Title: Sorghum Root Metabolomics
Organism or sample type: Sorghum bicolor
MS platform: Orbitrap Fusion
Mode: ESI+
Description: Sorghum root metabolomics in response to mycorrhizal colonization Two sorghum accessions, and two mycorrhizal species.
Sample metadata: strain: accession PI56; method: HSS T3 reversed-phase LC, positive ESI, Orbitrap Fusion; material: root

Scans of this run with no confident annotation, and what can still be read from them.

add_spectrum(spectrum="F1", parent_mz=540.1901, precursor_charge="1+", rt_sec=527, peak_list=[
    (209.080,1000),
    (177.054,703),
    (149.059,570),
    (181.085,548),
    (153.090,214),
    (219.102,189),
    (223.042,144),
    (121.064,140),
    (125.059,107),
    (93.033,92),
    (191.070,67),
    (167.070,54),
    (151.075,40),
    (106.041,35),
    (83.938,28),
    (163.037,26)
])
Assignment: Ranked ion formulas (unconfirmed): C19H35NNaO15+ (95% of fragment height). Low-mass fragments fit 153.090 C9H13O2+, 125.059 C7H9O2+, 121.064 C8H9O+, 93.033 C6H5O+.

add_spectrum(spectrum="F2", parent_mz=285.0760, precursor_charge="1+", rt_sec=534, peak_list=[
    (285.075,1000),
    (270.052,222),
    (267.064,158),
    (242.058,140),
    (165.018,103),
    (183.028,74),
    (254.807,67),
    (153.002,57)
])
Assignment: Composition C16H13O5+; not identified further.

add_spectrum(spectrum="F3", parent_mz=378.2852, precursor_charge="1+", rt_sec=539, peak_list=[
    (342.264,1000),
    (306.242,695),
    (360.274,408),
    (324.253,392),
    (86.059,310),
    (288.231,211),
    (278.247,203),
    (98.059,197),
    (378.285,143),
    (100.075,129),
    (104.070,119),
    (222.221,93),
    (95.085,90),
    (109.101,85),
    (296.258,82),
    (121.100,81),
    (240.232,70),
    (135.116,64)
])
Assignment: Likely formula C19H39NO6 ([M+H]+, ion C19H40NO6+). Estimated probability 0.97.
Peaks:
m/z 378.285 C19H40NO6+ (precursor)
m/z 360.274 C19H38NO5+ (H2O lost)
m/z 306.242 C19H32NO2+ (H8O4 lost)
m/z 296.258 C18H34NO2+ (CH6O4 lost)
m/z 288.231 C19H30NO+ (H10O5 lost)
m/z 278.247 C18H32NO+
m/z 240.232 C15H30NO+
m/z 135.116 C10H15+
m/z 121.100 C9H13+
m/z 109.101 C8H13+
m/z 104.070 C4H10NO2+
m/z 100.075 C5H10NO+
m/z 98.059 C5H8NO+
m/z 95.085 C7H11+
m/z 86.059 C4H8NO+
Structure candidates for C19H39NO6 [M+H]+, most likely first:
OCCCCC(O)CCCCCCCCC(O)C1NC(CO)C(O)C1O (in silico) (6%)
OCCCC(O)CCCCCCCCCC(O)C1NC(CO)C(O)C1O (in silico) (4%)
not listed (90%)

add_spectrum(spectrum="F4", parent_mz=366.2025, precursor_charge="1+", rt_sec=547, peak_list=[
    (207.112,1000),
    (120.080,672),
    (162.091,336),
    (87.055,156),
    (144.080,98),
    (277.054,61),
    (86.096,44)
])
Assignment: Likely formula C18H27N3O5 ([M+H]+, ion C18H28N3O5+). Likely class: Polypeptides. Estimated probability 0.99.
Peaks:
m/z 207.112 C11H15N2O2+
m/z 162.091 C10H12NO+
m/z 144.080 C10H10N+
m/z 120.080 C8H10N+
m/z 87.055 C3H7N2O+
m/z 86.096 C5H12N+
Structure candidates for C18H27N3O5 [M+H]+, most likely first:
Ser-Phe-Leu, CC(C)CC(NC(=O)C(Cc1ccccc1)NC(=O)C(N)CO)C(=O)O (23%)
Ser-Phe-Ile, CCC(C)C(NC(=O)C(Cc1ccccc1)NC(=O)C(N)CO)C(=O)O (15%)
not listed (62%)

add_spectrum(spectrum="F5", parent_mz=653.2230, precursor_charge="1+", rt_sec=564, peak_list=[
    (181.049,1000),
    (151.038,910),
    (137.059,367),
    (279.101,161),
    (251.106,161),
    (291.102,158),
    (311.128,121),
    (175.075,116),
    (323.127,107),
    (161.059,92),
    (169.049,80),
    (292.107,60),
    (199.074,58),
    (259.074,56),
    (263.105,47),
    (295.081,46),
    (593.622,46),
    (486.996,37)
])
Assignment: Best ion formula, uncertain: C34H37O13+. Estimated probability 0.90.
Peaks:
m/z 323.127 C20H19O4+
m/z 295.081 C14H15O7+
m/z 279.101 C18H15O3+
m/z 263.105 C18H15O2+
m/z 259.074 C18H11O2+
m/z 251.106 C17H15O2+
m/z 199.074 C13H11O2+
m/z 181.049 C9H9O4+
m/z 175.075 C11H11O2+
m/z 169.049 C8H9O4+
m/z 161.059 C10H9O2+
m/z 151.038 C8H7O3+
m/z 137.059 C8H9O2+

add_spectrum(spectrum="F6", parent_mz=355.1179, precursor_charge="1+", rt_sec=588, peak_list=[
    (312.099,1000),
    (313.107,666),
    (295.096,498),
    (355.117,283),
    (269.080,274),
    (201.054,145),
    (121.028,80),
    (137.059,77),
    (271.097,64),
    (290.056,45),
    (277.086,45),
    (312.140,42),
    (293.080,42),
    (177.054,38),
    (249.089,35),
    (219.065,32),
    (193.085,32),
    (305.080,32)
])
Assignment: Likely formula C20H18O6 ([M+H]+, ion C20H19O6+).

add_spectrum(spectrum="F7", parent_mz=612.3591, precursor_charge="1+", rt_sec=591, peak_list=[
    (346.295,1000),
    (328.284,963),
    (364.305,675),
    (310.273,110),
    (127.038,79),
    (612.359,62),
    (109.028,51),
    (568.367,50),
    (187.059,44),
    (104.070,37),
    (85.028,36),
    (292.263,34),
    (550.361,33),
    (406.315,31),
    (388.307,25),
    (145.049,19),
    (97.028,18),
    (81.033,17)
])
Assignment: Likely formula C28H53NO13 ([M+H]+, ion C28H54NO13+). Estimated probability 0.86.
Peaks:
m/z 612.359 C28H54NO13+ (precursor)
m/z 568.367 C27H54NO11+ (CO2 lost)
m/z 364.305 C19H42NO5+
m/z 346.295 C19H40NO4+
m/z 328.284 C19H38NO3+
m/z 310.273 C19H36NO2+
m/z 187.059 C8H11O5+
m/z 127.038 C6H7O3+
m/z 109.028 C6H5O2+

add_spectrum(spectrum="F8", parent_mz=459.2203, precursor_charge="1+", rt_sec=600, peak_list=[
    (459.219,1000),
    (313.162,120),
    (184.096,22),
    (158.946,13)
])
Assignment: Best ion formula, uncertain: C20H36NaO10+.

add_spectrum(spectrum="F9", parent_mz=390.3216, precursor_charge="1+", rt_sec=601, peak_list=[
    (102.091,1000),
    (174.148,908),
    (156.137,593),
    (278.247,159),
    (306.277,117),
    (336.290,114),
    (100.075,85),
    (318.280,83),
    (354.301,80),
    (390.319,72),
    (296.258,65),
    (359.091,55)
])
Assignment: Likely formula C21H43NO5 ([M+H]+, ion C21H44NO5+). Estimated probability 0.80.
Peaks:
m/z 390.319 C21H44NO5+ (precursor)
m/z 306.277 C20H36NO+ (CH8O4 lost)
m/z 278.247 C18H32NO+
m/z 174.148 C9H20NO2+
m/z 156.137 C9H18NO+
m/z 102.091 C5H12NO+
m/z 100.075 C5H10NO+

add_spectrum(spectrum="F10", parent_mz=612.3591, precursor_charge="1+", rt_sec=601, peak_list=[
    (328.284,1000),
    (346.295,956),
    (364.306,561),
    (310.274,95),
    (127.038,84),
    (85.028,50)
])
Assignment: Likely formula C28H53NO13 ([M+H]+, ion C28H54NO13+).

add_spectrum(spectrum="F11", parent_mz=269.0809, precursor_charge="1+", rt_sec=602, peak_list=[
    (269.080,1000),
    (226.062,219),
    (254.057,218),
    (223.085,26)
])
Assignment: Likely formula C16H12O4 ([M+H]+, ion C16H13O4+). Estimated probability 0.77.
Peaks:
m/z 269.080 C16H13O4+ (precursor)
m/z 254.057 C15H10O4+•
m/z 226.062 C14H10O3+•
Structure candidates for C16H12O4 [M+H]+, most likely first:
Tectochrysin, COc1cc(O)c2c(=O)cc(-c3ccccc3)oc2c1 (27%)
not listed (73%)

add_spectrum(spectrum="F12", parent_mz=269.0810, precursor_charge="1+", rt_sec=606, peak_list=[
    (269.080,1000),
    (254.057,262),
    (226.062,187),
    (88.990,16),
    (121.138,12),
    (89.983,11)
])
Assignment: Likely formula C16H12O4 ([M+H]+, ion C16H13O4+). Likely class: Flavonoids. Estimated probability 0.89.
Peaks:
m/z 269.080 C16H13O4+ (precursor)
m/z 254.057 C15H10O4+•
m/z 226.062 C14H10O3+•
Structure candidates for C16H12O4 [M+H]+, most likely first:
Trigraecum, COc1cc2c(=O)cc(-c3ccccc3)oc2cc1O (6%)
Tectochrysin, COc1cc(O)c2c(=O)cc(-c3ccccc3)oc2c1 (5%)
not listed (89%)

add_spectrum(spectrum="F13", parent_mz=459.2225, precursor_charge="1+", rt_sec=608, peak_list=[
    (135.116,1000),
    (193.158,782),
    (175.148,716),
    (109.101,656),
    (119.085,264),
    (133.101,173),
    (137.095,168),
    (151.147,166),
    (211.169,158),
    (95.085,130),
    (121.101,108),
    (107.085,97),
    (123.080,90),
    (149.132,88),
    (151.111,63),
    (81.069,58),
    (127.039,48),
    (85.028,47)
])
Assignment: [M+H]+ of C22H34O10; a weak lead is CC1=CC(=O)CC(C)(C)C1CCC(C)OC1OC(COC(=O)CC(=O)O)C(O)C(O)C1O or something close to it. Estimated probability 0.69.
Peaks:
m/z 211.169 C13H23O2+
m/z 193.158 C13H21O+
m/z 175.148 C13H19+
m/z 151.147 C11H19+
m/z 151.111 C10H15O+
m/z 149.132 C11H17+
m/z 137.095 C9H13O+
m/z 135.116 C10H15+
m/z 133.101 C10H13+
m/z 127.039 C6H7O3+
m/z 123.080 C8H11O+
m/z 121.101 C9H13+
m/z 119.085 C9H11+
m/z 109.101 C8H13+
m/z 107.085 C8H11+
m/z 95.085 C7H11+
m/z 85.028 C4H5O2+
m/z 81.069 C6H9+
Structure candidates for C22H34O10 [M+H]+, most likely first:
CC1=CC(=O)CC(C)(C)C1CCC(C)OC1OC(COC(=O)CC(=O)O)C(O)C(O)C1O (69%)
not listed (31%)

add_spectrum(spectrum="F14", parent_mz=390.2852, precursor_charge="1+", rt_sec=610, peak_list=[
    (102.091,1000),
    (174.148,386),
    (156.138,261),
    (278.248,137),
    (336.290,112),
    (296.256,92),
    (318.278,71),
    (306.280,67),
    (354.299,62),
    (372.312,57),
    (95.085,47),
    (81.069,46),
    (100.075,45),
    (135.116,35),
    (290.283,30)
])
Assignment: Ranked ion formulas (unconfirmed): C20H40NO6+ (63% of fragment height). If C20H40NO6+: main product ions: 296.256 C18H34NO2+, 174.148 C9H20NO2+, 156.138 C9H18NO+, 102.091 C5H12NO+, 100.075 C5H10NO+, 95.085 C7H11+, 81.069 C6H9+.

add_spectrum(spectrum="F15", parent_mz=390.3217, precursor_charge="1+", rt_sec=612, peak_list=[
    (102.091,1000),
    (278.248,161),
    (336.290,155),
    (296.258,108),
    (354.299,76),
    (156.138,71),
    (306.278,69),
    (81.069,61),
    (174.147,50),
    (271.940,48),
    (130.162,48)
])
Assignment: Likely formula C21H43NO5 ([M+H]+, ion C21H44NO5+). Estimated probability 0.81.
Peaks:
m/z 354.299 C21H40NO3+ (2 H2O lost)
m/z 306.278 C20H36NO+ (CH8O4 lost)
m/z 296.258 C18H34NO2+ (C3H10O3 lost)
m/z 174.147 C9H20NO2+
m/z 156.138 C9H18NO+
m/z 102.091 C5H12NO+
m/z 81.069 C6H9+

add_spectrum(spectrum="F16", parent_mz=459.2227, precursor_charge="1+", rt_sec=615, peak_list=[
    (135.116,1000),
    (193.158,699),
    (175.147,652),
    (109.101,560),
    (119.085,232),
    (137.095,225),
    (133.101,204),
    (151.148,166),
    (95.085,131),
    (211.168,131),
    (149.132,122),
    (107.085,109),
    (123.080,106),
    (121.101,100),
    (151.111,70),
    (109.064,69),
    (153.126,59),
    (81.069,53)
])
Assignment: [M+H]+ of C22H34O10; a weak lead is CC1=CC(=O)CC(C)(C)C1CCC(C)OC1OC(COC(=O)CC(=O)O)C(O)C(O)C1O or something close to it. Likely class: Fatty Acyls. Estimated probability 0.69.
Peaks:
m/z 211.168 C13H23O2+
m/z 193.158 C13H21O+
m/z 175.147 C13H19+
m/z 153.126 C10H17O+
m/z 151.148 C11H19+
m/z 151.111 C10H15O+
m/z 149.132 C11H17+
m/z 137.095 C9H13O+
m/z 135.116 C10H15+
m/z 133.101 C10H13+
m/z 123.080 C8H11O+
m/z 121.101 C9H13+
m/z 119.085 C9H11+
m/z 109.101 C8H13+
m/z 109.064 C7H9O+
m/z 107.085 C8H11+
m/z 95.085 C7H11+
m/z 81.069 C6H9+
Structure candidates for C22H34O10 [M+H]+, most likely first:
CC1=CC(=O)CC(C)(C)C1CCC(C)OC1OC(COC(=O)CC(=O)O)C(O)C(O)C1O (69%)
not listed (31%)

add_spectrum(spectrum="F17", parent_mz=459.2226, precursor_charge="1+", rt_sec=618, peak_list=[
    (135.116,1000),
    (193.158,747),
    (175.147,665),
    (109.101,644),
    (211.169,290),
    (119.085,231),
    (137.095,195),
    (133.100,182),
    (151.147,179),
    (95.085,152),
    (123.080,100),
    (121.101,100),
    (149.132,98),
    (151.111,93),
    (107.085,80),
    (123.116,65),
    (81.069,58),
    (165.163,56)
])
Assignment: [M+H]+ of C22H34O10; a weak lead is CC1=CC(=O)CC(C)(C)C1CCC(C)OC1OC(COC(=O)CC(=O)O)C(O)C(O)C1O or something close to it. Likely class: Fatty Acyls. Estimated probability 0.69.
Peaks:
m/z 211.169 C13H23O2+
m/z 193.158 C13H21O+
m/z 175.147 C13H19+
m/z 165.163 C12H21+
m/z 151.147 C11H19+
m/z 151.111 C10H15O+
m/z 149.132 C11H17+
m/z 137.095 C9H13O+
m/z 135.116 C10H15+
m/z 133.100 C10H13+
m/z 123.116 C9H15+
m/z 123.080 C8H11O+
m/z 121.101 C9H13+
m/z 119.085 C9H11+
m/z 109.101 C8H13+
m/z 107.085 C8H11+
m/z 95.085 C7H11+
m/z 81.069 C6H9+
Structure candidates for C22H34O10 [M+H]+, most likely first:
CC1=CC(=O)CC(C)(C)C1CCC(C)OC1OC(COC(=O)CC(=O)O)C(O)C(O)C1O (69%)
not listed (31%)

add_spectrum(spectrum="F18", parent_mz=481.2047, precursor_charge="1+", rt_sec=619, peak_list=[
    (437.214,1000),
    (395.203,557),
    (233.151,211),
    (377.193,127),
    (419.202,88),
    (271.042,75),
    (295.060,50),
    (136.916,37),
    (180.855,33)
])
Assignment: Ranked ion formulas (unconfirmed): C22H34NaO10+ (84% of fragment height). The first would be C22H34O10 as [M+Na]+. If C22H34NaO10+: fragments: 437.214 C21H34NaO8+, 419.202 C21H32NaO7+, 395.203 C19H32NaO7+, 377.193 C19H30NaO6+, 271.042 C9H12NaO8+, 233.151 C13H22NaO2+. Mass differences fit CO2 to 437.214, C3H2O3 to 395.203.

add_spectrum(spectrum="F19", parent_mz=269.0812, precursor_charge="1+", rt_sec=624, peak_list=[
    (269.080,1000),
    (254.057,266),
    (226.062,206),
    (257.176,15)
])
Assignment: Likely formula C16H12O4 ([M+H]+, ion C16H13O4+). Estimated probability 0.80.
Peaks:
m/z 269.080 C16H13O4+ (precursor)
m/z 254.057 C15H10O4+•
m/z 226.062 C14H10O3+•
Structure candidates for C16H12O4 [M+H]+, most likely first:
Tectochrysin, COc1cc(O)c2c(=O)cc(-c3ccccc3)oc2c1 (27%)
8-Hydroxy-1-methoxy-3-methylanthraquinone, COc1cc(C)cc2c1C(=O)c1c(O)cccc1C2=O (3%)
not listed (70%)

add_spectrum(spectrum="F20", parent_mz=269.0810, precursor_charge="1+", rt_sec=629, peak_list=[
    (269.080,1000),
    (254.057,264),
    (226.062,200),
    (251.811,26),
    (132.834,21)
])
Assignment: Likely formula C16H12O4 ([M+H]+, ion C16H13O4+). Likely class: Flavonoids. Estimated probability 0.90.
Peaks:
m/z 269.080 C16H13O4+ (precursor)
m/z 254.057 C15H10O4+•
m/z 226.062 C14H10O3+•
Structure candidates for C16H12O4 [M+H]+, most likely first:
Trigraecum, COc1cc2c(=O)cc(-c3ccccc3)oc2cc1O (7%)
4'-Hydroxy-3'-Methoxyflavone, COc1cc(-c2cc(=O)c3ccccc3o2)ccc1O (5%)
Tectochrysin, COc1cc(O)c2c(=O)cc(-c3ccccc3)oc2c1 (4%)
not listed (84%)

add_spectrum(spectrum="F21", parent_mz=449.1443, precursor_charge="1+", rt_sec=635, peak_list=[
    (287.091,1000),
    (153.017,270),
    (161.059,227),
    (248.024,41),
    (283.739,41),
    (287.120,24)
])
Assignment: [M+H]+ of C22H24O10; probably Isosakuranin, COc1ccc(C2CC(=O)c3c(O)cc(OC4OC(CO)C(O)C(O)C4O)cc3O2)cc1 or a near isomer. Likely class: Flavonoids. Estimated probability 0.89.
Peaks:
m/z 287.091 C16H15O5+
m/z 161.059 C10H9O2+
m/z 153.017 C7H5O4+
Structure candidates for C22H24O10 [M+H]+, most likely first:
Isosakuranin, COc1ccc(C2CC(=O)c3c(O)cc(OC4OC(CO)C(O)C(O)C4O)cc3O2)cc1 (10%)
not listed (90%)

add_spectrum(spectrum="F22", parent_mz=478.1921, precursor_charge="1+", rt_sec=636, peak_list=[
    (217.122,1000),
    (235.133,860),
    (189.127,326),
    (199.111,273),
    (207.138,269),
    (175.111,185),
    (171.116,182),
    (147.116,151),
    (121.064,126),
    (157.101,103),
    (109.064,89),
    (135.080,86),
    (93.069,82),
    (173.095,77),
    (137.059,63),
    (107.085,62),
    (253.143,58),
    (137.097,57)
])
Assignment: Best ion formula, uncertain: C20H32NO12+. Estimated probability 0.73.
Peaks:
m/z 253.143 C14H21O4+
m/z 235.133 C14H19O3+
m/z 217.122 C14H17O2+
m/z 207.138 C13H19O2+
m/z 199.111 C14H15O+
m/z 189.127 C13H17O+
m/z 175.111 C12H15O+
m/z 173.095 C12H13O+
m/z 171.116 C13H15+
m/z 157.101 C12H13+
m/z 147.116 C11H15+
m/z 137.059 C8H9O2+
m/z 135.080 C9H11O+
m/z 121.064 C8H9O+
m/z 109.064 C7H9O+
m/z 107.085 C8H11+
m/z 93.069 C7H9+

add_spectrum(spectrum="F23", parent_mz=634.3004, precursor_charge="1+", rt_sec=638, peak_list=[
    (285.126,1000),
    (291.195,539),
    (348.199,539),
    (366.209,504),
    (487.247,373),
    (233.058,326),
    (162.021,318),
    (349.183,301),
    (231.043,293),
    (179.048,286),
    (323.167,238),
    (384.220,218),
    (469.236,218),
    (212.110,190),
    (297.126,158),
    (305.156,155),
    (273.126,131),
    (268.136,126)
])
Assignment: Best ion formula, uncertain: C28H48N3O11S+. Estimated probability 0.73.
Peaks:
m/z 487.247 C23H39N2O7S+
m/z 469.236 C19H37N2O11+
m/z 384.220 C20H34NO4S+
m/z 366.209 C20H32NO3S+
m/z 349.183 C20H29O3S+
m/z 348.199 C20H30NO2S+
m/z 323.167 C18H27O3S+
m/z 305.156 C18H25O2S+
m/z 291.195 C18H27O3+
m/z 268.136 C14H22NO2S+
m/z 212.110 C11H18NOS+
m/z 162.021 C5H8NO3S+

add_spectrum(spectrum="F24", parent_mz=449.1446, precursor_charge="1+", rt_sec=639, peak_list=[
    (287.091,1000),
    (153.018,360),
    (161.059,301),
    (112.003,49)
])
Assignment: [M+H]+ of C22H24O10; probably Isosakuranin, COc1ccc(C2CC(=O)c3c(O)cc(OC4OC(CO)C(O)C(O)C4O)cc3O2)cc1 or a near isomer. Likely class: Flavonoids. Estimated probability 0.90.
Peaks:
m/z 287.091 C16H15O5+
m/z 161.059 C10H9O2+
m/z 153.018 C7H5O4+
Structure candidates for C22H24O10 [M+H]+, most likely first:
Isosakuranin, COc1ccc(C2CC(=O)c3c(O)cc(OC4OC(CO)C(O)C(O)C4O)cc3O2)cc1 (10%)
not listed (90%)

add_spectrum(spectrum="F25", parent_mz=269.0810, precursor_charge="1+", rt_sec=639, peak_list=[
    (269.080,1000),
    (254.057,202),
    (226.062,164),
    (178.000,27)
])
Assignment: Likely formula C16H12O4 ([M+H]+, ion C16H13O4+). Estimated probability 0.79.
Peaks:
m/z 269.080 C16H13O4+ (precursor)
m/z 254.057 C15H10O4+•
m/z 226.062 C14H10O3+•
Structure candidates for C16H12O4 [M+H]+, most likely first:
Tectochrysin, COc1cc(O)c2c(=O)cc(-c3ccccc3)oc2c1 (27%)
5-Hydroxy-4'-methoxyflavone, COc1ccc(-c2cc(=O)c3c(O)cccc3o2)cc1 (4%)
not listed (69%)
